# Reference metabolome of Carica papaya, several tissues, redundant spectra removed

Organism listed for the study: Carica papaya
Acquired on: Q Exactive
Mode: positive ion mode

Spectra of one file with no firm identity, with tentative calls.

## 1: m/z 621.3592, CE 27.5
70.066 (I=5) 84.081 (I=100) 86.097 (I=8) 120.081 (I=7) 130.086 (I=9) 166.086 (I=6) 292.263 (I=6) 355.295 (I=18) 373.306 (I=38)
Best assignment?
Formula candidates: C29H53N2O12+ 0.12. By mass alone: 120.081 C8H10N+, 86.097 C5H12N+, 84.081 C5H10N+.

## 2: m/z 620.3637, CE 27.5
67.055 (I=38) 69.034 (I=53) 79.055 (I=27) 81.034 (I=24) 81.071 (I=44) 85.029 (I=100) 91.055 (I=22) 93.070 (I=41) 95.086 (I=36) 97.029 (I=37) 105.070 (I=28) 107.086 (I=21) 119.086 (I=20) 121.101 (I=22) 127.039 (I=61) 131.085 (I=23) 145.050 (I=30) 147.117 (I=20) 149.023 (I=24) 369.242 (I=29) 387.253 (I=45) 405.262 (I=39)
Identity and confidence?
Tentatively CCC=CCC=CCC=CCCCCCCCC(=O)OCC1OC(CO)(OC2OC(CO)C(O)C(O)C2O)C(O)C1O or a related isomer (C30H50O12, [M+NH4]+).
Possible structures for C30H50O12 [M+NH4]+ (probability): CCC=CCC=CCC=CCCCCCCCC(=O)OCC1OC(CO)(OC2OC(CO)C(O)C(O)C2O)C(O)C1O, p=7%; CCC=CCC=CCC=CCCCCCCCC(=O)OCC1OC(OC2(CO)OC(CO)C(O)C2O)C(O)C(O)C1O, p=7%; CCC=CCC=CCC=CCCCCCCCC(=O)OCC1(OC2OC(CO)C(O)C(O)C2O)OC(CO)C(O)C1O, p=7%; something else, p=79%
Peaks: 149.023 C8H5O3+; 147.117 C11H15+; 145.050 C6H9O4+; 131.085 C10H11+; 127.039 C6H7O3+; 121.101 C9H13+; 119.086 C9H11+; 107.086 C8H11+; 105.070 C8H9+; 97.029 C5H5O2+; 95.086 C7H11+; 93.070 C7H9+; 91.055 C7H7+; 85.029 C4H5O2+; 81.071 C6H9+; 81.034 C5H5O+; 79.055 C6H7+; 69.034 C4H5O+; 67.055 C5H7+

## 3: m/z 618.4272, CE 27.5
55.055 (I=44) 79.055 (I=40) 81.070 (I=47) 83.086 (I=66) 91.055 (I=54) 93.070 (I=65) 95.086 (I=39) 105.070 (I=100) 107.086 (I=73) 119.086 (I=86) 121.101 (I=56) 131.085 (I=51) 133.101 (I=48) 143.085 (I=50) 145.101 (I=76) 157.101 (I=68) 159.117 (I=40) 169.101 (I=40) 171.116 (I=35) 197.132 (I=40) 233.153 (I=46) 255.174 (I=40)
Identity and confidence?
Formula candidates: C36H61NO5P+ 0.24. By mass alone: 171.116 C13H15+, 169.101 C13H13+, 159.117 C12H15+, 157.101 C12H13+, 145.101 C11H13+, 143.085 C11H11+, 133.101 C10H13+, 131.085 C10H11+, 121.101 C9H13+, 119.086 C9H11+, 107.086 C8H11+, 105.070 C8H9+, 95.086 C7H11+, 93.070 C7H9+, 91.055 C7H7+, 83.086 C6H11+, 81.070 C6H9+, 79.055 C6H7+, 55.055 C4H7+.

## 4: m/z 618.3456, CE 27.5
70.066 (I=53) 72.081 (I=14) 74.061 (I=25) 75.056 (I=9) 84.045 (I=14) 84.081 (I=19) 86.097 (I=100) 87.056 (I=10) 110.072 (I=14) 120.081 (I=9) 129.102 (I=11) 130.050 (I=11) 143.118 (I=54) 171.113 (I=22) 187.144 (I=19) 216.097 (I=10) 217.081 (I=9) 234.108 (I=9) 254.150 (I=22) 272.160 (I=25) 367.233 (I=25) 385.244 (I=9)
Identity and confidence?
By mass alone: 130.050 C5H8NO3+, 120.081 C8H10N+, 110.072 C5H8N3+, 87.056 C3H7N2O+, 86.097 C5H12N+, 84.081 C5H10N+, 84.045 C4H6NO+, 75.056 C2H7N2O+, 74.061 C3H8NO+, 72.081 C4H10N+, 70.066 C4H8N+.

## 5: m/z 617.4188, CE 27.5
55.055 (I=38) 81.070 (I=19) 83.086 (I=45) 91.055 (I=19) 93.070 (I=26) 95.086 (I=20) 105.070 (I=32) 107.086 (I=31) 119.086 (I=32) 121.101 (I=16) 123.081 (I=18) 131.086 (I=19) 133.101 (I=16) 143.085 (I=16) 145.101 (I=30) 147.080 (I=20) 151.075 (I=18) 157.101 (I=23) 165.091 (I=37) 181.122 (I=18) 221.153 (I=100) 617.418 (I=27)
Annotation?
Likely formula C40H56O5 ([M+H]+, ion C40H57O5+).
Peaks: 617.418 C40H57O5+ (precursor); 221.153 C14H21O2+; 181.122 C11H17O2+; 165.091 C10H13O2+; 157.101 C12H13+; 151.075 C9H11O2+; 147.080 C10H11O+; 145.101 C11H13+; 143.085 C11H11+; 133.101 C10H13+; 131.086 C10H11+; 123.081 C8H11O+; 121.101 C9H13+; 119.086 C9H11+; 107.086 C8H11+; 105.070 C8H9+; 95.086 C7H11+; 93.070 C7H9+; 91.055 C7H7+; 83.086 C6H11+; 81.070 C6H9+; 55.055 C4H7+

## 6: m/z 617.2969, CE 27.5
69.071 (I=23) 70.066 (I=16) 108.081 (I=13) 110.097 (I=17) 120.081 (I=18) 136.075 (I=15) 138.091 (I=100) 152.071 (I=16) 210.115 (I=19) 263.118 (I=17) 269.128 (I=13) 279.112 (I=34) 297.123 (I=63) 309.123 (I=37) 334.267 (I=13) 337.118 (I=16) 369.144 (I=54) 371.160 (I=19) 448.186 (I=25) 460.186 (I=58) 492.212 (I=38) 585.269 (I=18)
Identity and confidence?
By mass alone: 120.081 C8H10N+, 110.097 C7H12N+, 108.081 C7H10N+, 70.066 C4H8N+, 69.071 C5H9+.

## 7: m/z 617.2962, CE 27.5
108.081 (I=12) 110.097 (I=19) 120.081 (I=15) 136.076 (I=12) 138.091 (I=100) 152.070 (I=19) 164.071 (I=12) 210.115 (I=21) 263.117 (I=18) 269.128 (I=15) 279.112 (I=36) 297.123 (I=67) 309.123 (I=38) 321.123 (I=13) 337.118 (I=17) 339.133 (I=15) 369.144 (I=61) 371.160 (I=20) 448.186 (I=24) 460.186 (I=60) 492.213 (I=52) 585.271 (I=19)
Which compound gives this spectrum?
Mass differences fit CH4O to 585.271. By mass alone: 120.081 C8H10N+, 110.097 C7H12N+, 108.081 C7H10N+.

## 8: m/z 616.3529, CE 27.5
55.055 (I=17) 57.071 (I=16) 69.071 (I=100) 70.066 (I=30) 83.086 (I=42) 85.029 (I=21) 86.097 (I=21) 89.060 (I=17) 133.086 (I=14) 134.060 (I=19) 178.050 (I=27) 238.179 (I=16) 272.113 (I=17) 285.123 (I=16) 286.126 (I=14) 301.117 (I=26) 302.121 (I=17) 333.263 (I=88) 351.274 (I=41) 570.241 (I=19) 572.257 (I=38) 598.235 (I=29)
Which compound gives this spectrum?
Formula candidates: C27H54NO14+ 0.37. By mass alone: 89.060 C4H9O2+, 86.097 C5H12N+, 85.029 C4H5O2+, 83.086 C6H11+, 70.066 C4H8N+, 69.071 C5H9+, 57.071 C4H9+, 55.055 C4H7+.
